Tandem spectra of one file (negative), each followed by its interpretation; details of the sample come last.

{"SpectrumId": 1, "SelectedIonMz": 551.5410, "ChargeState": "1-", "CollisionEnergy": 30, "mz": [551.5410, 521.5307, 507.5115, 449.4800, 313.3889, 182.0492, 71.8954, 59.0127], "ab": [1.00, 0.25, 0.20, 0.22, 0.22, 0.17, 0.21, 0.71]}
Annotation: The ion is C36H71O3-. The spectrum may be mixed. RT = 14.4 min

{"SpectrumId": 2, "SelectedIonMz": 495.4787, "ChargeState": "1-", "CollisionEnergy": 30, "mz": [495.4787, 465.4680, 451.4524, 449.4761, 423.4176, 92.0464, 87.0441, 59.0127, 57.9531], "ab": [1.00, 0.40, 0.43, 0.08, 0.07, 0.06, 0.13, 0.91, 0.06], "ion": ["precursor", "C31H61O2- loss of CH2O", "C30H59O2- loss of C2H4O", "", "", "", "C4H7O2-", "", ""]}
Annotation: The ion is C32H63O3-. (p = 0.99). RT = 14.4 min

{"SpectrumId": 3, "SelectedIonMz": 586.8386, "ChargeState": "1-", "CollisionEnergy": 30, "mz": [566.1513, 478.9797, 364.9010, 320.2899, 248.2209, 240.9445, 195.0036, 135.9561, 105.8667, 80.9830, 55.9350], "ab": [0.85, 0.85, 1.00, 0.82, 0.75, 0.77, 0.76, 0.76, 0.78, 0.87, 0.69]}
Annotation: Likely inorganic or metal-containing ion. (p = 0.65). RT = 14.4 min

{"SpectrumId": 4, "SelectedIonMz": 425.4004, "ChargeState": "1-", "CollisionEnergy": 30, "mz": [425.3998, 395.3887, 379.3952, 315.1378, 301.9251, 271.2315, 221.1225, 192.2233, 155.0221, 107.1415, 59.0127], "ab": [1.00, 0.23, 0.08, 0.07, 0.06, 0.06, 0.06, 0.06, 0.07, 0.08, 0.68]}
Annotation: The ion is C27H53O3-. RT = 14.4 min

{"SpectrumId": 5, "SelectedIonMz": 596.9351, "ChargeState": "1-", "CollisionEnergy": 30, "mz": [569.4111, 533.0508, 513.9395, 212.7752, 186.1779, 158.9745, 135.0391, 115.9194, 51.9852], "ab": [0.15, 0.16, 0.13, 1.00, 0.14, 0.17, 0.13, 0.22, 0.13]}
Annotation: Likely inorganic or metal-containing ion. (p = 0.65). RT = 14.5 min

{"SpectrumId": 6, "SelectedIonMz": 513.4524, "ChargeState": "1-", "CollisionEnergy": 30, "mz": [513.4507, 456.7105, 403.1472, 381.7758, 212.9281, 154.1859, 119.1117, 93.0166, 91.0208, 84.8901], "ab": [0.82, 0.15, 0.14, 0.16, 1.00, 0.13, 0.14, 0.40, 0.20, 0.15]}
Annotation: The ion is C31H61O5-. Another ion of the same compound would help confirm this. Some main peaks are unassigned, so the spectrum may be mixed. RT = 14.5 min

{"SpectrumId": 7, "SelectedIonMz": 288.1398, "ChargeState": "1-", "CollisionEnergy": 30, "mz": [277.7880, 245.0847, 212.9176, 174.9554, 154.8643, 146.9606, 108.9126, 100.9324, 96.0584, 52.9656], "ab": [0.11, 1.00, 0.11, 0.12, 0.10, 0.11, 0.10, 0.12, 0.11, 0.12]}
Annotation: Tentative formulas, best first: C20H18NO-, score 0.27. RT = 14.5 min

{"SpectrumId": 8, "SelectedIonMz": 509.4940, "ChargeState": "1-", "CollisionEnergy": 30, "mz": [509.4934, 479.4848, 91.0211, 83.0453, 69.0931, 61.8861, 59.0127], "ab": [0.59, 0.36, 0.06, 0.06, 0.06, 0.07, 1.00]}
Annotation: Tentative composition C33H65O3-. RT = 14.5 min

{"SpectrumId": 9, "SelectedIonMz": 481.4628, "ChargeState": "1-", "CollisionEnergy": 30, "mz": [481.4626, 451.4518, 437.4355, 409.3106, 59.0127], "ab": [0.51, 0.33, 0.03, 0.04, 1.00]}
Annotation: The ion is C31H61O3-. RT = 14.5 min

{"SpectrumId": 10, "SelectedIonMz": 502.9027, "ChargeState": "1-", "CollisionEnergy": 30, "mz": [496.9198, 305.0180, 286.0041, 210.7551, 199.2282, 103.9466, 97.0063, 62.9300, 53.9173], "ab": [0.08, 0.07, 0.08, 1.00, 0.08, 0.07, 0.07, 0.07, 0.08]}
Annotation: Likely inorganic or metal-containing ion. (p = 0.65). RT = 14.5 min

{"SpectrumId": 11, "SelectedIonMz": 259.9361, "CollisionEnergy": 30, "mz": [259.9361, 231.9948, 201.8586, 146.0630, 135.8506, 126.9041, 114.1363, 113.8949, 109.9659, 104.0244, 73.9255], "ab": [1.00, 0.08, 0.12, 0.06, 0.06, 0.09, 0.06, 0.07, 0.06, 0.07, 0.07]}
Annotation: Likely inorganic or metal-containing ion. (p = 0.65). RT = 14.5 min

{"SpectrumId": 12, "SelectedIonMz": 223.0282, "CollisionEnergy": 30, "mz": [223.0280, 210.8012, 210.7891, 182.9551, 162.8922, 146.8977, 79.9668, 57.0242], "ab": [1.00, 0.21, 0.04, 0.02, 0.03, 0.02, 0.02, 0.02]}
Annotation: Likely inorganic or metal-containing ion. (p = 0.65). RT = 14.5 min

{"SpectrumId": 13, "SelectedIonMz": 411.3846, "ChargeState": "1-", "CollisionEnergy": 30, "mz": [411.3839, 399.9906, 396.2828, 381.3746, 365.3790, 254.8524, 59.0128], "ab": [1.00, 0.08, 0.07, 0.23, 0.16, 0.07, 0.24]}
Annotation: The ion is C26H51O3-. RT = 14.5 min

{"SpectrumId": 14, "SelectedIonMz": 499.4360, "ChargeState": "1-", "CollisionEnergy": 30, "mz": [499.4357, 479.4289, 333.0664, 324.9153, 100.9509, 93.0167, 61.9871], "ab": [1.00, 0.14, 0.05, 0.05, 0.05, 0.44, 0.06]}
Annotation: Tentative composition C30H59O5-. Another ion of the same compound would help confirm this. RT = 14.5 min

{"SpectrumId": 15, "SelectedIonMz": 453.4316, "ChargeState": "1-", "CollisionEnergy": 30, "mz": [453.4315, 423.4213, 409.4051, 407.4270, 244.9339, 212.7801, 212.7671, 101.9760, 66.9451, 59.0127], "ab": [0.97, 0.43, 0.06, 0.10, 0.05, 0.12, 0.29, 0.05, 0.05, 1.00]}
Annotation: The ion is C29H57O3-. RT = 14.5 min

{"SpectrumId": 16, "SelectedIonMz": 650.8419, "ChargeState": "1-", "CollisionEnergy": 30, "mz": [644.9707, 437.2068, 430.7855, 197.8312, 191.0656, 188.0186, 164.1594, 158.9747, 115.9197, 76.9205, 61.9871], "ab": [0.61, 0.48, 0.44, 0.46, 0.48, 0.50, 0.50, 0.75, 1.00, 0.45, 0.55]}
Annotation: Likely inorganic or metal-containing ion. (p = 0.65). RT = 14.5 min

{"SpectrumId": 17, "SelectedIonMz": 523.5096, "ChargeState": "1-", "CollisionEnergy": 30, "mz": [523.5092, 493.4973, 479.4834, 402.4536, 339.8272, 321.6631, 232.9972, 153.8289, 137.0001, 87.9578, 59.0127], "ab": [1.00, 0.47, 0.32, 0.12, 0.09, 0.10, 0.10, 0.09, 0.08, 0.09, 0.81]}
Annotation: The ion is C34H67O3-. RT = 14.5 min

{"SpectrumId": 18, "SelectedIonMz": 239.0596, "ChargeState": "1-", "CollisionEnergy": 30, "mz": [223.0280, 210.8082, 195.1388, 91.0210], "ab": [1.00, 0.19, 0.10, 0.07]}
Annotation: Tentative formulas, best first: C8H15O6S-, score 0.20. RT = 14.5 min

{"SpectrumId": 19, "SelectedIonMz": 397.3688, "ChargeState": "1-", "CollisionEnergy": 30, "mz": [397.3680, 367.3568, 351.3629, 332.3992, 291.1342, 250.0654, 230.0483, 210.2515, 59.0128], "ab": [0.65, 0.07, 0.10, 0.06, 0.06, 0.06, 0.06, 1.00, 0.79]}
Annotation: Tentative composition C25H49O3-. This scan alone may not settle the call. RT = 14.6 min

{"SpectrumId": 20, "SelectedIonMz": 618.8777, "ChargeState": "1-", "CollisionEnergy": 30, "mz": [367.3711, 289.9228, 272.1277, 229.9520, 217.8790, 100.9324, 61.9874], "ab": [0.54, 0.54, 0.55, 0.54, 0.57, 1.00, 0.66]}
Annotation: Likely inorganic or metal-containing ion. (p = 0.65). RT = 14.6 min

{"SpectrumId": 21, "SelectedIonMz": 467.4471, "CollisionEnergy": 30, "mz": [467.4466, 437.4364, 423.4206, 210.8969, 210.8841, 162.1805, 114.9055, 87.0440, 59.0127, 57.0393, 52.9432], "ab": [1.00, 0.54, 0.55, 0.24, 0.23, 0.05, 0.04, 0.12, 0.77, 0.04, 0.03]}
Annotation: The ion is C30H59O3-. RT = 14.6 min

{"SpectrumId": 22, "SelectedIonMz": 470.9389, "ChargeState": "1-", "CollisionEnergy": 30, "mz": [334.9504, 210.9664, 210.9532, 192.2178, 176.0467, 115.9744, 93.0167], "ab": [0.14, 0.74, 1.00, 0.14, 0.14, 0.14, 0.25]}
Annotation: Likely inorganic or metal-containing ion. (p = 0.65). RT = 14.6 min

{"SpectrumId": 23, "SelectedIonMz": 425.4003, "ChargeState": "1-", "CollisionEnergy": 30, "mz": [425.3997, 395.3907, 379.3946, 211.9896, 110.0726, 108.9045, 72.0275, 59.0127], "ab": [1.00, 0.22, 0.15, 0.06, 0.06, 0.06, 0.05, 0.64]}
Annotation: The ion is C27H53O3-. RT = 14.6 min

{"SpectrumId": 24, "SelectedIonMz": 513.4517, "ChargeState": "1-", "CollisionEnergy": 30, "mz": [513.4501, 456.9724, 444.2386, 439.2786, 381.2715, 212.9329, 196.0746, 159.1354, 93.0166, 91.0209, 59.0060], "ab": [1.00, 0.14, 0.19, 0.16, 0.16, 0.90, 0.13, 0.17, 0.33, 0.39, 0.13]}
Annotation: Tentative composition C31H61O5-. Another ion of the same compound would help confirm this. Some main peaks are unassigned, so the spectrum may be mixed. RT = 14.6 min

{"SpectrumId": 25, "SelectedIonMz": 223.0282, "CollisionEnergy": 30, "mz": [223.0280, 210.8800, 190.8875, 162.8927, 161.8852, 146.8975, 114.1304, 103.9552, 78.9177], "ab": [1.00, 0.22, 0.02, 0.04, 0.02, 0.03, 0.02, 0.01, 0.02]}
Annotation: Likely inorganic or metal-containing ion. (p = 0.65). RT = 14.7 min

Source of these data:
Mass spectrometer: Thermo Q Exactive HF-X Orbitrap
Study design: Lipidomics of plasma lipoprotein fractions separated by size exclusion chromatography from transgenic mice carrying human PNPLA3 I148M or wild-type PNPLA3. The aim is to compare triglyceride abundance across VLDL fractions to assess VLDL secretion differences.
Run type: pooled QC
Method: reversed phase C30, polarity switching
This injection: chromatography: Reversed phase; Thermo Accucore C30 (150 x 2.1 mm, 2.6 µm); sec fraction: QC Pool; sample source: Plasma VLDL Fraction
Project: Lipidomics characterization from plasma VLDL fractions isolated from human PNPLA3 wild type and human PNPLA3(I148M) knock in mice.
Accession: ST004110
